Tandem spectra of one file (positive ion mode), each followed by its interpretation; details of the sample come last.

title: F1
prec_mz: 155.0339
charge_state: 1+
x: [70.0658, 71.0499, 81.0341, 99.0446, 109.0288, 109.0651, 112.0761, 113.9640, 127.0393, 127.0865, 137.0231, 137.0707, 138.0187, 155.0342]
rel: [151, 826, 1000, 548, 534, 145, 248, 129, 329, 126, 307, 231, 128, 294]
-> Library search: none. No confident formula. Losses from the precursor: H2O to 137.0231, CO to 127.0393, CH2O2 to 109.0288, C2H2O3 to 81.0341. Small ions: 137.0231 C7H5O3+, 127.0393 C6H7O3+, 109.0288 C6H5O2+, 99.0446 C5H7O2+, 81.0341 C5H5O+, 71.0499 C4H7O+. Retention time: 6.2 min.

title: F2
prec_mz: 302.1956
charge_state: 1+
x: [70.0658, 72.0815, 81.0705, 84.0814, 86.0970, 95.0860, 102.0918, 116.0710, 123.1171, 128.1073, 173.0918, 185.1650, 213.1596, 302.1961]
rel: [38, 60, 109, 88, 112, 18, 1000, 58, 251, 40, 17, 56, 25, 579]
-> [M+H]+ of C15H27NO5; best candidate, uncertain: CC1(C)CC(OC(=O)CCC(=O)O)CC(C)(C)N1CCO. Retention time: 6.2 min.
Possible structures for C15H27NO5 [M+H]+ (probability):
  CC1(C)CC(OC(=O)CCC(=O)O)CC(C)(C)N1CCO: 0.63
  CC1(C)CC(O)CC(C)(C)N1CCOC(=O)CCC(=O)O: 0.05
  CCON1C(C)(C)CC(OC(=O)CCC(=O)O)CC1(C)C: 0.04
  CC(O)N1C(C)(C)CC(OC(=O)CCC(=O)O)CC1(C)C: 0.03
  not listed: 0.25
Peak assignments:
  72.0815 C4H10N+
  81.0705 C6H9+
  84.0814 C5H10N+
  86.0970 C5H12N+
  102.0918 C5H12NO+
  116.0710 C5H10NO2+ (loss of C10H18O3)
  123.1171 C9H15+ (loss of C6H13NO5)
  128.1073 C7H14NO+ (loss of C8H14O4)
  302.1961 precursor

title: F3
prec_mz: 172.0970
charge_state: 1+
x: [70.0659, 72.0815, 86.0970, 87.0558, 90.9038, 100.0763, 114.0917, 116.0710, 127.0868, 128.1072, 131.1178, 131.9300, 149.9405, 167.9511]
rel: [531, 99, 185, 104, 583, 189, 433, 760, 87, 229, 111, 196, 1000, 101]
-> Likely formula C8H13NO3 ([M+H]+, ion C8H14NO3+). Retention time: 6.3 min.
Possible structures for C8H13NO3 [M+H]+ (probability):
  1-propanoylproline, CCC(=O)N1CCCC1C(=O)O: 0.10
  not listed: 0.90
Peak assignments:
  70.0659 C4H8N+ (loss of C4H6O3)
  72.0815 C4H10N+ (loss of C4H4O3)
  86.0970 C5H12N+ (loss of C3H2O3)
  100.0763 C5H10NO+ (loss of C3H4O2)
  114.0917 C6H12NO+ (loss of C2H2O2)
  116.0710 C5H10NO2+ (loss of C3H4O)
  128.1072 C7H14NO+ (loss of CO2)

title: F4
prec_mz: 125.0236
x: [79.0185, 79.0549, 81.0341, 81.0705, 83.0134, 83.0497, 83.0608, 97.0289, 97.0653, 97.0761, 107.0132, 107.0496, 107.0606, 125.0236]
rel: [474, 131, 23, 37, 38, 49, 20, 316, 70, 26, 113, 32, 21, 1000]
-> Composition C6H5O3+; not identified further. This scan alone may not settle the call. Retention time: 6.3 min.
Possible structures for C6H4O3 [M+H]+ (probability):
  2,5-Furandicarboxaldehyde, O=Cc1ccc(C=O)o1: 0.11
  6-oxopyran-3-carbaldehyde, O=Cc1ccc(=O)oc1: 0.03
  2-(5-oxofuran-2-ylidene)acetaldehyde, O=CC=C1C=CC(=O)O1: 0.03
  7,8-dioxabicyclo[4.2.0]octa-1,3,5-trien-2-ol, Oc1cccc2ooc12: 0.03
  not listed: 0.80
Peak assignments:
  79.0185 C5H3O+ (loss of CH2O2)
  81.0341 C5H5O+ (loss of CO2)
  83.0134 C4H3O2+ (loss of C2H2O)
  97.0289 C5H5O2+ (loss of CO)
  125.0236 precursor

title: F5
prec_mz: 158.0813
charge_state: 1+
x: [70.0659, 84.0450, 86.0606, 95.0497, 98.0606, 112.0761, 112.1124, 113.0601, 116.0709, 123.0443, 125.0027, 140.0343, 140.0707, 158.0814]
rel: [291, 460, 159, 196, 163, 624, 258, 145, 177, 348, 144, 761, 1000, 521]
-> Likely formula C7H11NO3 ([M+H]+, ion C7H12NO3+). Retention time: 6.4 min.
Peak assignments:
  70.0659 C4H8N+ (loss of C3H4O3)
  84.0450 C4H6NO+ (loss of C3H6O2)
  86.0606 C4H8NO+ (loss of C3H4O2)
  95.0497 C6H7O+ (loss of CH5NO2)
  98.0606 C5H8NO+ (loss of C2H4O2)
  112.0761 C6H10NO+ (loss of CH2O2)
  113.0601 C6H9O2+ (loss of CH3NO)
  116.0709 C5H10NO2+ (loss of C2H2O)
  123.0443 C7H7O2+ (loss of H2O + NH3)
  140.0707 C7H10NO2+ (loss of H2O)
  158.0814 precursor

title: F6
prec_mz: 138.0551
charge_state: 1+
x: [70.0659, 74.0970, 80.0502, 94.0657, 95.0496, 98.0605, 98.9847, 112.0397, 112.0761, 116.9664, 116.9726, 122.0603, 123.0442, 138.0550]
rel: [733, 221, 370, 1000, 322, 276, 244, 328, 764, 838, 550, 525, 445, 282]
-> Composition C7H8NO2+; not identified further. Retention time: 6.4 min.

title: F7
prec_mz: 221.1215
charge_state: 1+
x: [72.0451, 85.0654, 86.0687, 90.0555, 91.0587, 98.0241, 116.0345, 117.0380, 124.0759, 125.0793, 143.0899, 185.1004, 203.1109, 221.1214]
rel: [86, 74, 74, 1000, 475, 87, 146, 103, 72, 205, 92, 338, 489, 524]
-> Composition C9H18NO5+; not identified further. The selected precursor is its M+1 isotope peak. Retention time: 6.4 min.

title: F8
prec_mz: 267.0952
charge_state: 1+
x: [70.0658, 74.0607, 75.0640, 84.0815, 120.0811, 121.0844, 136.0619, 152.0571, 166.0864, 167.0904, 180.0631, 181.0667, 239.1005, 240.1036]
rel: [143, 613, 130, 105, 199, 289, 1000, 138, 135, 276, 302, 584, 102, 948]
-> Likely formula C10H16N2O5 ([M+Na]+, ion C10H16N2NaO5+). Another ion of the same compound would help confirm this. Retention time: 6.5 min.
Peak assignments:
  70.0658 C4H8N+ (loss of C6H8NNaO5)
  74.0607 C3H8NO+ (loss of C7H8NNaO4)
  84.0815 C5H10N+ (loss of C5H6NNaO5)
  120.0811 C8H10N+ (loss of C2H6NNaO5)
  166.0864 C9H12NO2+ (loss of CH4NNaO3)
  180.0631 C7H11NNaO3+ (loss of C3H5NO2)
  239.1005 C9H16N2NaO4+ (loss of CO)

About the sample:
Sample origin: Streptomyces pratensis
Instrument: Q Exactive
This injection: medium: SY; extract: PBS; genotype: wild type
Data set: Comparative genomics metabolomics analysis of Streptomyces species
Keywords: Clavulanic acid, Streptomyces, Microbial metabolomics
